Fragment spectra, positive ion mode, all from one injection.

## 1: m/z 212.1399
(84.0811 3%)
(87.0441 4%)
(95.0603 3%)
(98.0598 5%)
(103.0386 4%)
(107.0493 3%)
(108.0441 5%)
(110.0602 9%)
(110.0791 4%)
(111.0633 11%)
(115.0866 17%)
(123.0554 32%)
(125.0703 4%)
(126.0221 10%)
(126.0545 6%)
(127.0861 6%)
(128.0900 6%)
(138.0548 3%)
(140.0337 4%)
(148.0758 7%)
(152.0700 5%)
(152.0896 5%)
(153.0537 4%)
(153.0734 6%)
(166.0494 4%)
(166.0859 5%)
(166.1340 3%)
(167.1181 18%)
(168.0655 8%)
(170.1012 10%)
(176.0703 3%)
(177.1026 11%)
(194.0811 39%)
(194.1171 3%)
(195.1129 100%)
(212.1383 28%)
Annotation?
Ion formula probably C10H18N3O2+. (p = 0.85). Retention time: 0.6 min.
Assigned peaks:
- 98.0598 C5H8NO+
- 108.0441 C6H6NO+
- 110.0602 C6H8NO+
- 115.0866 C5H11N2O+ (C5H7NO lost)
- 123.0554 C6H7N2O+ (C4H11NO lost)
- 125.0703 C6H9N2O+ (C4H9NO lost)
- 126.0545 C6H8NO2+ (C4H10N2 lost)
- 127.0861 C6H11N2O+ (C4H7NO lost)
- 148.0758 C9H10NO+ (CH8N2O lost)
- 152.0700 C8H10NO2+ (C2H8N2 lost)
- 166.0859 C9H12NO2+ (CH6N2 lost)
- 167.1181 C9H15N2O+ (CH3NO lost)
- 177.1026 C10H13N2O+ (H2O + NH3 lost)
- 195.1129 C10H15N2O2+ (NH3 lost)
- 212.1383 C10H18N3O2+ precursor
Structure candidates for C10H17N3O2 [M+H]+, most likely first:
- NCCCC1NC(=O)C2CCCN2C1=O (0.26)
- N-(pyrrolidine-2-carbonyl)pyrrolidine-2-carboxamide, O=C(NC(=O)C1CCCN1)C1CCCN1 (0.04)
- none of these (0.70)

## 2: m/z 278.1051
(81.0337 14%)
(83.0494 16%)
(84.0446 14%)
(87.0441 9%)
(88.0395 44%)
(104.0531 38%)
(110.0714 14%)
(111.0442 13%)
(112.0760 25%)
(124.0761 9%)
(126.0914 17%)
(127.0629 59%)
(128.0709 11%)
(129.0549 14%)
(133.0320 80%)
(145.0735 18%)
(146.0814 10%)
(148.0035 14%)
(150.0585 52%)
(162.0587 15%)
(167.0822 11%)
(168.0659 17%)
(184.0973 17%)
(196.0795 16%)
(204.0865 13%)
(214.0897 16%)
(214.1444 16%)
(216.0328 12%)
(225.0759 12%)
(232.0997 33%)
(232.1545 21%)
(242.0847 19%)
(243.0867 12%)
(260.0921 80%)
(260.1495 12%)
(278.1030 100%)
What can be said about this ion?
Precursor loses 2 H2O to 242.0847, CH2O2 to 232.0997, CH2O2 + H2O to 214.0897. Fragments with one fitting formula: 146.0814 C6H12NO3+, 129.0549 C6H9O3+, 128.0709 C6H10NO2+, 126.0914 C7H12NO+, 124.0761 C7H10NO+, 112.0760 C6H10NO+, 111.0442 C6H7O2+, 110.0714 C5H8N3+, 88.0395 C3H6NO2+, 87.0441 C4H7O2+, 84.0446 C4H6NO+, 83.0494 C5H7O+, 81.0337 C5H5O+. Often a marker: 110.0714 (histidine immonium), 84.0446 (glutamate or glutamine fragment); isomers are possible. No confident formula. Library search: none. Retention time: 0.7 min.

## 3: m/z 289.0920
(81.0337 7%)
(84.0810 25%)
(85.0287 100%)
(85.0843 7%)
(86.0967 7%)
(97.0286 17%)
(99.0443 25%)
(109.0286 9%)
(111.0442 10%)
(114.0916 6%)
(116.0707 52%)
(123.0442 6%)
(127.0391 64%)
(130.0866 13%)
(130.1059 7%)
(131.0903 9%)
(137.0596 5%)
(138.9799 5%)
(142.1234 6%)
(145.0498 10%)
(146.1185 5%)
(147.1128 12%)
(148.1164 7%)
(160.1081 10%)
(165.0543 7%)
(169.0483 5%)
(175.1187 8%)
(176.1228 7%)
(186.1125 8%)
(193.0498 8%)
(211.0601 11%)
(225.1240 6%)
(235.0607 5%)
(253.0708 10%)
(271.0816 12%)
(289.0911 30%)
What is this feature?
Precursor loses H2O to 271.0816, C6H10O5 to 127.0391. Fragments with one fitting formula: 145.0498 C6H9O4+, 130.0866 C6H12NO2+, 127.0391 C6H7O3+, 123.0442 C7H7O2+, 116.0707 C5H10NO2+, 114.0916 C6H12NO+, 111.0442 C6H7O2+, 109.0286 C6H5O2+, 99.0443 C5H7O2+, 97.0286 C5H5O2+, 86.0967 C5H12N+, 85.0287 C4H5O2+, 84.0810 C5H10N+, 81.0337 C5H5O+. Often a marker: 84.0810 (lysine or pipecolate immonium); isomers are possible. No confident formula. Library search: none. Retention time: 0.8 min.

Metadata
Organism: Mus musculus
Instrument: Q Exactive
This injection: material: feces
Project: IHCair BSH mouse fecal QE
